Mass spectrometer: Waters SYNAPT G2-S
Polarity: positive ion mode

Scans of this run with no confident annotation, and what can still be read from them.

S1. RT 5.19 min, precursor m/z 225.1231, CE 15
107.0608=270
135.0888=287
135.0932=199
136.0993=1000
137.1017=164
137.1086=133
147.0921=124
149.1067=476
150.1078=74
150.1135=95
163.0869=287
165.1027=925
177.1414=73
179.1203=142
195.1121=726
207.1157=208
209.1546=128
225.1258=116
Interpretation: Ion formula probably C11H17N2O3+. The call may need more than this one scan.
Assigned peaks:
  107.0608 C6H7N2+ (loss of C5H10O3)
  136.0993 C8H12N2+•
  137.1086 C8H13N2+ (loss of C3H4O3)
  147.0921 C9H11N2+ (loss of C2H6O3)
  163.0869 C9H11N2O+ (loss of C2H6O2)
  165.1027 C9H13N2O+ (loss of C2H4O2)
  225.1258 precursor

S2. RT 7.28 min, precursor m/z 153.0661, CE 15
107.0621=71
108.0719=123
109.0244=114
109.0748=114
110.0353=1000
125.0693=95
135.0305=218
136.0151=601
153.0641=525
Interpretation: Low-mass fragments fit 110.0353 C4H4N3O+.

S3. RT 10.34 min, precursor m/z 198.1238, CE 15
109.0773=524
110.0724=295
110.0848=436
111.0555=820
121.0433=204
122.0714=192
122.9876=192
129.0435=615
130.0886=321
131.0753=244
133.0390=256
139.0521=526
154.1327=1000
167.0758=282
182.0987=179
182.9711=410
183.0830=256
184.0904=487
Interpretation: Precursor loses C3H9N to 139.0521. Low-mass fragments fit 122.0714 C6H8N3+, 111.0555 C5H7N2O+.

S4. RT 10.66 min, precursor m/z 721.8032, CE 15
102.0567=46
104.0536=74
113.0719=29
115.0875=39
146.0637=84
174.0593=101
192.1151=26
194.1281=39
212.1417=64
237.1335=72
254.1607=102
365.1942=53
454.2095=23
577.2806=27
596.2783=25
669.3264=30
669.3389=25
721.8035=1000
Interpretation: Low-mass fragments fit 115.0875 C5H11N2O+, 113.0719 C5H9N2O+. The spectrum may be mixed.

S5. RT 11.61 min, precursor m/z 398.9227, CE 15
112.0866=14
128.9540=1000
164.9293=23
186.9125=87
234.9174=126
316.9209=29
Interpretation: Likely inorganic or metal-containing ion.

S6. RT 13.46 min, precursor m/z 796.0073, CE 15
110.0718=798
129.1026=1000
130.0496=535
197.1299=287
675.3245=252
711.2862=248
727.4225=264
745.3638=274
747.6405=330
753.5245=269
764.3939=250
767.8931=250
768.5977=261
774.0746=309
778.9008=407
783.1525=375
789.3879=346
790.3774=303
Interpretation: Low-mass fragments fit 130.0496 C5H8NO3+, 129.1026 C6H13N2O+. The spectrum may be mixed.

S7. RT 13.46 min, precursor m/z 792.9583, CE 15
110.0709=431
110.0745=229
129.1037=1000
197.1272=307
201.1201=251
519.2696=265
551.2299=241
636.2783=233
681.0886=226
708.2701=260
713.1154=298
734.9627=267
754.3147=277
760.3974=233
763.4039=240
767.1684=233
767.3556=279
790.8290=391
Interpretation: Low-mass fragments fit 110.0709 C5H8N3+. The spectrum may be mixed.

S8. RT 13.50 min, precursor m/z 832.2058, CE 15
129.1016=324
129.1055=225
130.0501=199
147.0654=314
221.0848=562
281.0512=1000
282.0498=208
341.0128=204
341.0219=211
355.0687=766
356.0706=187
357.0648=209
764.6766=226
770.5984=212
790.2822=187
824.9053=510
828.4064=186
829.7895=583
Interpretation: Low-mass fragments fit 130.0501 C5H8NO3+. The spectrum may be mixed.

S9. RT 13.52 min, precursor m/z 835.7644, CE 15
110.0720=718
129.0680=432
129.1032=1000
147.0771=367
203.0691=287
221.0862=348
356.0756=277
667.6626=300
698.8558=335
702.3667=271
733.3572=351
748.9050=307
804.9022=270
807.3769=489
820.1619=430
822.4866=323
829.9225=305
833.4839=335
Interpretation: Low-mass fragments fit 147.0771 C5H11N2O3+, 129.1032 C6H13N2O+. The spectrum may be mixed.

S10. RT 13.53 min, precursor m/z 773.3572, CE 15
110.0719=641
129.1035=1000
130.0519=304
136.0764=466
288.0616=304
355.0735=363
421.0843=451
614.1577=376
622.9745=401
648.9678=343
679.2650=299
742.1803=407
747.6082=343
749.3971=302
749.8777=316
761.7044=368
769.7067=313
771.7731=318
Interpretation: Low-mass fragments fit 136.0764 C8H10NO+. The spectrum may be mixed.

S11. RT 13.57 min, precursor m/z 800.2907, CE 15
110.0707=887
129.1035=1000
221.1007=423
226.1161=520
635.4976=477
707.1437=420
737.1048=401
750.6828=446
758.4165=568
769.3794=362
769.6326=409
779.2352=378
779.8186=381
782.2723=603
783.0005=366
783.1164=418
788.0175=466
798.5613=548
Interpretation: No confident match or formula. The spectrum may be mixed.

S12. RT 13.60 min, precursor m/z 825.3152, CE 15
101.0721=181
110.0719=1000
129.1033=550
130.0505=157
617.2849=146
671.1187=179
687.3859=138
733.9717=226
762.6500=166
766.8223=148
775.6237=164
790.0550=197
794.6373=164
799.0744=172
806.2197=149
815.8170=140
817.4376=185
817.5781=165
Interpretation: Low-mass fragments fit 130.0505 C5H8NO3+, 129.1033 C6H13N2O+. The spectrum may be mixed.

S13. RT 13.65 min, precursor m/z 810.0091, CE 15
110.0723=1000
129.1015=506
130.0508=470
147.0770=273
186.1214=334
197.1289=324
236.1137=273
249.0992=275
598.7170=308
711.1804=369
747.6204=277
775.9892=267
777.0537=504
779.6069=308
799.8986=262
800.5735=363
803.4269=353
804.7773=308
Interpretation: Low-mass fragments fit 147.0770 C5H11N2O3+, 130.0508 C5H8NO3+. The spectrum may be mixed.

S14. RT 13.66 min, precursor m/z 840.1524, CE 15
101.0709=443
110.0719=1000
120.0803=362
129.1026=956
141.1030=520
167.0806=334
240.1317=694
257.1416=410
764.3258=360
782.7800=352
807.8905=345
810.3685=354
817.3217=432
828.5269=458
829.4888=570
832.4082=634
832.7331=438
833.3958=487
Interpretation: Low-mass fragments fit 141.1030 C7H13N2O+, 129.1026 C6H13N2O+, 120.0803 C8H10N+, 101.0709 C4H9N2O+. The spectrum may be mixed.

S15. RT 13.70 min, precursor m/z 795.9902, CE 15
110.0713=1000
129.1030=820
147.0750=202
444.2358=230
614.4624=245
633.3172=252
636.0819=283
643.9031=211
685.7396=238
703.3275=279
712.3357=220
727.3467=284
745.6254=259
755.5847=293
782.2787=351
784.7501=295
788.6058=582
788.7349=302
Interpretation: Low-mass fragments fit 129.1030 C6H13N2O+, 110.0713 C5H8N3+. The spectrum may be mixed.

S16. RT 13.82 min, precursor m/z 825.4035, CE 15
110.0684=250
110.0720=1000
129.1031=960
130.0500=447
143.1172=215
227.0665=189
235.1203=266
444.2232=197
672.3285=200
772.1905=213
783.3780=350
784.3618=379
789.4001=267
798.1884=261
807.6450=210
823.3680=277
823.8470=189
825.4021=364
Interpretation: Low-mass fragments fit 130.0500 C5H8NO3+, 129.1031 C6H13N2O+. The spectrum may be mixed.

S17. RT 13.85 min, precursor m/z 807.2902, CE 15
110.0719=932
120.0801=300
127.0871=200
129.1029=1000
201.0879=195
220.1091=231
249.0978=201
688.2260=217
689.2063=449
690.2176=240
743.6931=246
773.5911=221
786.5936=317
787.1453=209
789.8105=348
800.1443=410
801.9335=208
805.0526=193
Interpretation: Low-mass fragments fit 129.1029 C6H13N2O+, 127.0871 C6H11N2O+. The spectrum may be mixed.

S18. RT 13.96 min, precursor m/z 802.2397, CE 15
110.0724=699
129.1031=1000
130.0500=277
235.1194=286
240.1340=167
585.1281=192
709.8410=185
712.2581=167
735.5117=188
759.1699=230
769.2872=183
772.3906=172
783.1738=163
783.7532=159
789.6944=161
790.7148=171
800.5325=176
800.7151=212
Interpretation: Low-mass fragments fit 130.0500 C5H8NO3+, 129.1031 C6H13N2O+. The spectrum may be mixed.

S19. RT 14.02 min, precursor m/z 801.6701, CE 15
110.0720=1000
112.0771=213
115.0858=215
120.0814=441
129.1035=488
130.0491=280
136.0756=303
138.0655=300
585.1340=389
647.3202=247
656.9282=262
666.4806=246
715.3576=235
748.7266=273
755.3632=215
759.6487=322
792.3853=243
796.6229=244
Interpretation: Low-mass fragments fit 120.0814 C8H10N+. The spectrum may be mixed.

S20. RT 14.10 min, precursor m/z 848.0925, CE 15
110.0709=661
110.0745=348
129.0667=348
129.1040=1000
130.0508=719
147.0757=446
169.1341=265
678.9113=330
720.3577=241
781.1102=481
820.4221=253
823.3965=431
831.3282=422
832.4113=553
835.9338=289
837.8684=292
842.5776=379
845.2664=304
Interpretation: Low-mass fragments fit 169.1341 C9H17N2O+, 130.0508 C5H8NO3+, 110.0709 C5H8N3+. The spectrum may be mixed.

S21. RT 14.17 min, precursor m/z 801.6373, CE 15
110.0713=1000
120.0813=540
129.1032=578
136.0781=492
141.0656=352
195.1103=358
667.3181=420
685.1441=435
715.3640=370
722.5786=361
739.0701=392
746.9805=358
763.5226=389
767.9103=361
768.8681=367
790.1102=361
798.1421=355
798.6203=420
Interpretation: Low-mass fragments fit 141.0656 C6H9N2O2+, 129.1032 C6H13N2O+, 120.0813 C8H10N+, 110.0713 C5H8N3+. The spectrum may be mixed.

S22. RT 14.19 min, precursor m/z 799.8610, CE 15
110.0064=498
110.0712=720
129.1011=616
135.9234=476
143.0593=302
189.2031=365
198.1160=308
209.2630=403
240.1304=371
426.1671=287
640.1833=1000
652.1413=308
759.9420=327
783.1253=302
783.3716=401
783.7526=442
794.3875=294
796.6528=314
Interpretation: Low-mass fragments fit 110.0712 C5H8N3+. The spectrum may be mixed.

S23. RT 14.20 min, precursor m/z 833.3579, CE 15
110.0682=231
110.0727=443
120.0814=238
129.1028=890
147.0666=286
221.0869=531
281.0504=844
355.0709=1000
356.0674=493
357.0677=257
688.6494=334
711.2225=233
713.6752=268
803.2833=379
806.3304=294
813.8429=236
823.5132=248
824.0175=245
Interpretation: Low-mass fragments fit 129.1028 C6H13N2O+, 120.0814 C8H10N+. The spectrum may be mixed.

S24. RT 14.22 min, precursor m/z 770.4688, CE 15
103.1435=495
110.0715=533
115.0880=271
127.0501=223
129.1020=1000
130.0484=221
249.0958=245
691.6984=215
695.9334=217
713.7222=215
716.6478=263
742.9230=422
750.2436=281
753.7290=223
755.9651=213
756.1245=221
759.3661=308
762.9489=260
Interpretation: Low-mass fragments fit 127.0501 C5H7N2O2+, 110.0715 C5H8N3+. The spectrum may be mixed.

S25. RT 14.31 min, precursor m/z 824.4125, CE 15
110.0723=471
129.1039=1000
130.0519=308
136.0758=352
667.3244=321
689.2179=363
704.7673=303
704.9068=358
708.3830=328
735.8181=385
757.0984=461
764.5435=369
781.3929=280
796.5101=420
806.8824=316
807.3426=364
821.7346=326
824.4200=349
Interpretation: Unassigned. The spectrum may be mixed.
